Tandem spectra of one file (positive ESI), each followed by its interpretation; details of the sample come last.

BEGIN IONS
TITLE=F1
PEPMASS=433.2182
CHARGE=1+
58.0637 3
167.0285 3
247.1662 11 C14H24NaO2+
273.0751 9
289.1766 11 C16H26NaO3+
358.0367 5
365.1710 4
369.0529 3
376.0473 4
378.0494 3
383.1817 28
384.1850 4
397.1983 19
401.1922 41 C21H30NaO6+
402.1957 6
415.0574 6
415.2089 13 C22H32NaO6+
433.2194 100 C22H34NaO7+ (precursor)
END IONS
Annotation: Likely formula C22H34O7 ([M+Na]+, ion C22H34NaO7+). Eluted at 292 s.

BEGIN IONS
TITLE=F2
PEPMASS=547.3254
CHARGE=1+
81.0697 12 C6H9+
85.0282 13 C4H5O2+
85.0646 13 C5H9O+
95.0853 20 C7H11+
107.0853 20 C8H11+
109.1010 14 C8H13+
121.1010 15
135.1165 19 C10H15+
147.1164 17 C11H15+
201.1633 11 C15H21+
215.1790 11 C16H23+
273.0751 19 C15H13O5+
349.2516 15 C25H33O+
367.2622 37 C25H35O2+
385.2726 100 C25H37O3+
386.2756 12
407.2571 19
425.2673 25 C27H37O4+
END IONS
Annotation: Likely formula C31H46O8 ([M+H]+, ion C31H47O8+). A better scan would help confirm this. Eluted at 296 s.

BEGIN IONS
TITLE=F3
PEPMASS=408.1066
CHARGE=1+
109.1009 27
119.0852 20 C9H11+
123.0437 72 C7H7O2+
145.1009 21
162.0545 43 C9H8NO2+
187.1476 22
189.1633 21
243.1374 20
311.1992 25
331.0825 39 C20H13NO4+•
344.0908 30 C21H14NO4+
346.1061 58 C21H16NO4+
367.1867 100
371.2207 21
372.0856 33 C22H14NO5+
390.0959 66 C22H16NO6+
391.0930 32
408.1069 32 C22H18NO7+ (precursor)
END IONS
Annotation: Likely formula C22H17NO7 ([M+H]+, ion C22H18NO7+). Eluted at 297 s.

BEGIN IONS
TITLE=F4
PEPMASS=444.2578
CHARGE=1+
85.0646 36 C5H9O+
95.0489 70 C6H7O+
109.0645 51 C7H9O+
133.1008 39 C10H13+
203.1425 34 C14H19O+
221.1528 53 C14H21O2+
229.1582 45 C16H21O+
267.1735 54 C19H23O+
285.1843 35 C19H25O2+
341.1740 39 C21H25O4+
359.1843 87 C21H27O5+
377.1948 66 C21H29O6+
391.2612 35
407.2561 37
409.2721 100
425.2668 58
427.0560 73
427.2828 60
END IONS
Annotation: Tentative composition C22H38NO8+. Eluted at 301 s.

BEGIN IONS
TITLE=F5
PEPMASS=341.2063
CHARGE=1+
85.0282 27 C4H5O2+
87.0438 18 C4H7O2+
95.0489 19 C6H7O+
105.0696 16 C8H9+
109.1009 44 C8H13+
119.0853 20 C9H11+
123.0437 17 C7H7O2+
133.1008 17 C10H13+
145.1008 69 C11H13+
147.1164 31 C11H15+
157.1007 24 C12H13+
159.1163 25 C12H15+
185.1320 29 C14H17+
187.1477 100 C14H19+
189.1634 17 C14H21+
199.1477 23 C15H19+
297.1840 29
325.1791 51
END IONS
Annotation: Tentative composition C17H29N2O5+. A better scan would help confirm this. Eluted at 293 s.

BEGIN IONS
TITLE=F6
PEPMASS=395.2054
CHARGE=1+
85.0282 74 C4H5O2+
95.0853 44 C7H11+
107.0853 43 C8H11+
109.1009 43 C8H13+
119.0853 100 C9H11+
133.1008 62 C10H13+
145.1008 42 C11H13+
147.1164 49 C11H15+
159.1163 46 C12H15+
175.1476 49 C13H19+
221.1529 92 C14H21O2+
229.1580 51 C16H21O+
245.1529 45 C16H21O2+
263.1635 78 C16H23O3+
313.1789 48 C20H25O3+
331.1893 48 C20H27O4+
341.1737 67 C21H25O4+
359.1838 69 C21H27O5+
END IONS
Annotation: Likely formula C21H30O7 ([M+H]+, ion C21H31O7+). A better scan would help confirm this. Eluted at 301 s.
Candidates for C21H30O7 [M+H]+, with the chance of each: Emerone C, Cc1oc(=O)c2c(c1C)OC1(C)C(C2)C(C)C(C)(O)OC1C(O)C(=O)C(C)C (0.31); not listed (0.69)

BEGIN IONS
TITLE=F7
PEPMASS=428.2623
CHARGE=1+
58.0653 18
72.0807 90
85.0646 36 C5H9O+
109.1010 19 C8H13+
113.0594 21 C6H9O2+
145.1008 27 C11H13+
185.1644 19
187.1477 38 C14H19+
247.1665 38
267.1736 53 C19H23O+
268.1773 18
287.1595 21
312.1696 39
343.1893 100 C21H27O4+
361.1998 21 C21H29O5+
375.2158 38 C22H31O5+
409.2724 62
410.2759 31
END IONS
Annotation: Tentative composition C22H38NO7+. Another ion of the same compound would help confirm this. Eluted at 293 s.

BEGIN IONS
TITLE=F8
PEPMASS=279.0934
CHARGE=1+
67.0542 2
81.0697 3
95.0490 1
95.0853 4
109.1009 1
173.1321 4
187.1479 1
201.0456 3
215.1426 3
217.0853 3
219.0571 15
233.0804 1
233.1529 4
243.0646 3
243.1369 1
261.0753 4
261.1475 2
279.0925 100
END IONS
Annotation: Tentative composition C18H16OP+. A better scan would help confirm this. Eluted at 300 s.

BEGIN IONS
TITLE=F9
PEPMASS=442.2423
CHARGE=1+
95.0489 18 C6H7O+
95.0853 19 C7H11+
109.1009 19 C8H13+
138.0546 41
145.1008 27 C11H13+
173.0957 17 C12H13O+
173.1319 20 C13H17+
259.0594 30
283.1680 34 C19H23O2+
303.1921 100
311.1627 19 C20H23O3+
311.1994 29 C21H27O2+
329.1740 26 C20H25O4+
357.1681 33 C21H25O5+
375.1790 26 C21H27O6+
407.2563 67
423.2480 24
425.2667 56
END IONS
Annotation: The ion is C22H36NO8+. Eluted at 297 s.

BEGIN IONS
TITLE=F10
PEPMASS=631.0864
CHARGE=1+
96.0805 5
122.0597 5
265.0463 6 C14H10NaO4+
273.0750 14 C15H13O5+
293.0414 19
294.0490 97
295.0560 33 C21H11S+
297.0182 7
309.0362 8
310.0439 100
311.0501 21
313.0136 4 C14H10NaO5S+
325.0130 26
326.0194 6
343.0236 18
595.0641 5
613.0746 11 C30H22NaO11S+
631.0876 33 C30H24NaO12S+ (precursor)
END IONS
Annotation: Likely formula C30H24O12S ([M+Na]+, ion C30H24NaO12S+). Eluted at 291 s.

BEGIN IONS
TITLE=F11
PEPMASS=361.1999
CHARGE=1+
85.0282 24 C4H5O2+
87.0438 15 C4H7O2+
95.0489 15 C6H7O+
109.1009 32 C8H13+
119.0852 20 C9H11+
123.0437 19 C7H7O2+
145.1008 36 C11H13+
147.1165 15 C11H15+
159.1164 15 C12H15+
185.1320 16 C14H17+
187.1477 61 C14H19+
297.1840 18 C20H25O2+
315.1945 25 C20H27O3+
325.1791 19 C21H25O3+
343.0452 100
343.1891 46 C21H27O4+
344.0409 24
361.1992 55 C21H29O5+ (precursor)
END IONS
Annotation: The ion is C21H29O5+. Eluted at 295 s.

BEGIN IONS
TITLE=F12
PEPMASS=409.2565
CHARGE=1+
69.0698 9 C5H9+
81.0697 10 C6H9+
85.0646 9 C5H9O+
95.0489 8 C6H7O+
95.0853 11 C7H11+
107.0853 9 C8H11+
109.1010 12 C8H13+
119.0852 8 C9H11+
121.1008 8
123.0437 15 C7H7O2+
145.1009 8 C11H13+
267.1736 11
275.0367 9
367.1869 12
368.1902 20
373.2369 8 C23H33O4+
391.2496 18
409.2563 100 C23H37O6+ (precursor)
END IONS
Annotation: Likely formula C23H36O6 ([M+H]+, ion C23H37O6+). A better scan would help confirm this. Eluted at 295 s.

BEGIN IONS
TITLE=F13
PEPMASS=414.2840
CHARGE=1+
58.0653 100
109.1009 27 C8H13+
119.0853 33 C9H11+
133.1009 26 C10H13+
159.1166 30 C12H15+
171.1488 28
203.1426 34 C14H19O+
221.1531 49 C14H21O2+
229.1580 58
247.1687 50
265.1794 45 C16H25O3+
287.1996 26 C19H27O2+
312.1697 69
343.1888 31
361.1986 46
361.2373 38 C22H33O4+
379.2084 26
379.2475 42 C22H35O5+
END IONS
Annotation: Tentative composition C22H40NO6+. Eluted at 301 s.

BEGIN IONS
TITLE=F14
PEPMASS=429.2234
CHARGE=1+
85.0646 2
205.0466 15 C9H10NaO4+
247.1662 79 C14H24NaO2+
248.1696 8
269.1894 2
271.1662 3
287.1996 2
341.2078 3
411.2132 3 C23H32NaO5+
411.2876 4
429.2234 100 C23H34NaO6+ (precursor)
END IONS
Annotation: Likely formula C23H34O6 ([M+Na]+, ion C23H34NaO6+). Eluted at 298 s.

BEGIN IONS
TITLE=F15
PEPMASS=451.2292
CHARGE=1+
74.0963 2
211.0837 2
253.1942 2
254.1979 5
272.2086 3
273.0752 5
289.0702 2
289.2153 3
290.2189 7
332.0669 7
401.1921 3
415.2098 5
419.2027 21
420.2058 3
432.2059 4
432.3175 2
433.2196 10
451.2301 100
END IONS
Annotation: Tentative composition C22H36NaO8+. Eluted at 291 s.

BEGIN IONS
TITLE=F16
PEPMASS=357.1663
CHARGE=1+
177.0518 46 C8H10NaO3+
178.0552 4
201.0884 2 C11H14NaO2+
202.0916 3
203.1038 37 C11H16NaO2+
204.1071 2
218.0788 1
257.0438 5
258.0473 3
312.0857 4
313.0895 3
357.1654 100 C19H26NaO5+ (precursor)
END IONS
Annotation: Likely formula C19H26O5 ([M+Na]+, ion C19H26NaO5+). A better scan would help confirm this. Eluted at 292 s.

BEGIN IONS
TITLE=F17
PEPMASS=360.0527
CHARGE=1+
85.0282 3
109.1009 7
119.0853 4
123.0437 4
145.1008 8
157.1007 3
159.1164 4
185.1319 3
187.1477 9
199.1477 3
201.1632 6
229.1579 4
314.0472 4 C16H12NO4S+
327.0186 3
342.0420 100 C17H12NO5S+
343.0452 12
343.1890 4
360.0524 46 C17H14NO6S+ (precursor)
END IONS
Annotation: Likely formula C17H13NO6S ([M+H]+, ion C17H14NO6S+). Eluted at 296 s.

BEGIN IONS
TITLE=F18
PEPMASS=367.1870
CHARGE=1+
81.0697 2 C6H9+
85.0647 1 C5H9O+
93.0697 1 C7H9+
95.0854 2 C7H11+
107.0854 1 C8H11+
109.1010 2 C8H13+
119.0851 1 C9H11+
121.1009 1
133.1006 1 C10H13+
163.0362 15 C7H8NaO3+
190.1665 1
227.1402 18 C14H20NaO+
228.1432 1
231.1373 1 C15H19O2+
330.2137 2
348.2235 1
349.2487 1
367.1869 100 C21H28NaO4+ (precursor)
END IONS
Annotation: Likely formula C21H28O4 ([M+Na]+, ion C21H28NaO4+). Eluted at 296 s.
Candidates for C21H28O4 [M+Na]+, with the chance of each: CC1CC(=O)C2=C(O1)OC1(C)CCC3C(C)(C)C=CC(=O)C3(C)C1C2 (0.16); CC1CC2=C(CC3C(C)(CCC4C(C)(C)C=CC(=O)C43C)O2)C(=O)O1 (0.09); CC(C=O)=CCCC(C)C1=CCC2(C)OC3=C(CC12)C(=O)CCC3O (0.05); not listed (0.70)

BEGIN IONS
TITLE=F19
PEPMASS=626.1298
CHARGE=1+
243.0646 21 C14H11O4+
247.0407 7
259.0379 5
263.0345 5
271.0594 20 C15H11O5+
272.0667 22 C15H12O5+•
273.0750 47 C15H13O5+
275.0364 89 C14H11O4S+
276.0399 8
288.0620 5
289.0699 44 C15H13O6+
303.0311 100 C15H11O5S+
304.0356 10
319.0266 5 C15H11O6S+
468.2152 6
529.0939 5 C29H21O8S+
573.0829 5 C30H21O10S+
591.0928 9 C30H23O11S+
END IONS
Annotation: Tentative composition C30H28NO12S+. Eluted at 293 s.

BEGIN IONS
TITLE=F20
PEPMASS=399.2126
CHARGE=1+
81.0697 6 C6H9+
93.0697 4 C7H9+
95.0853 6 C7H11+
105.0697 5 C8H9+
107.0853 7 C8H11+
109.1010 5 C8H13+
119.0852 5 C9H11+
145.1009 7 C11H13+
159.1164 6 C12H15+
173.1321 5 C13H17+
188.0550 5
193.0466 8 C8H10NaO4+
196.0964 5
201.1633 15 C15H21+
229.1563 4 C14H22NaO+
245.1506 70 C14H22NaO2+
246.1539 7
399.2150 100 C22H32NaO5+ (precursor)
END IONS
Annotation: Likely formula C22H32O5 ([M+Na]+, ion C22H32NaO5+). Eluted at 302 s.

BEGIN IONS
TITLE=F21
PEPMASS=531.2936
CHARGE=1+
97.0646 21 C6H9O+
109.0645 34 C7H9O+
121.0645 15 C8H9O+
123.0801 30 C8H11O+
151.0723 17
161.0956 15 C11H13O+
165.0881 17
267.1736 40 C19H23O+
297.2203 18 C21H29O+
391.2619 30 C27H35O2+
409.2721 54 C27H37O3+
467.1120 18
471.1060 17
495.1060 16
513.1168 100
513.2802 14
514.1204 24
531.2929 97 C30H43O8+ (precursor)
END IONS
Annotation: Tentative composition C30H43O8+. Eluted at 298 s.

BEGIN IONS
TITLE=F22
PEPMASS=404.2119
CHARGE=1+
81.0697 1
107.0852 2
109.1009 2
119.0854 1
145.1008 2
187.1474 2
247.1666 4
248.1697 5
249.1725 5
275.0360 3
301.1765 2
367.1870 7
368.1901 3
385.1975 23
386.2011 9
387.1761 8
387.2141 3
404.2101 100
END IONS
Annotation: Tentative composition C21H32NaO6+. The selected precursor is its M+1 isotope peak. Eluted at 291 s.

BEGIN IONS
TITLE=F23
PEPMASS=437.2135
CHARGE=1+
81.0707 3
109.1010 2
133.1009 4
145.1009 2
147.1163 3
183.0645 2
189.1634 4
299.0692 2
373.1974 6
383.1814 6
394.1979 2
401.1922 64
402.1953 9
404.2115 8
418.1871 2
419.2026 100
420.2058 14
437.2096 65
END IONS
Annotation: Formula candidates: C21H34NaO8+ (score 0.83, explains 70%). Top candidate: [M+Na]+ of C21H34O8. Assuming C21H34NaO8+: fragment formulas: 419.2026 C21H32NaO7+, 373.1974 C20H30NaO5+. Neutral losses: H2O to 419.2026, 2 H2O to 401.1922. Eluted at 296 s.

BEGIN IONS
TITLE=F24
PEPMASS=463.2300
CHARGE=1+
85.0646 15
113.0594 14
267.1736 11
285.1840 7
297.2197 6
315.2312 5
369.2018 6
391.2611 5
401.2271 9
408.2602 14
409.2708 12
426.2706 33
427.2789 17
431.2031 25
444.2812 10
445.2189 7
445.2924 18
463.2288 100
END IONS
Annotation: Neutral losses: H2O to 445.2189, CH4O to 431.2031. By mass alone: 113.0594 C6H9O2+, 85.0646 C5H9O+. Eluted at 292 s.

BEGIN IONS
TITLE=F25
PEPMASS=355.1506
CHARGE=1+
95.0852 1
177.0518 45 C8H10NaO3+
178.0552 2
201.0881 48 C11H14NaO2+
202.0916 3
218.0774 1
253.9980 2
257.0437 8
300.0856 2
312.0859 6
328.0706 1
355.1505 100 C19H24NaO5+ (precursor)
END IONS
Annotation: Likely formula C19H24O5 ([M+Na]+, ion C19H24NaO5+). Eluted at 293 s.

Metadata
Sample origin: Alternaria
Mass spectrometer: Q Exactive
Run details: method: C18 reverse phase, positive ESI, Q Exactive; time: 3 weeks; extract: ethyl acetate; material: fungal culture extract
Data set: Chemical and Genetic Fungal Diversity
Repository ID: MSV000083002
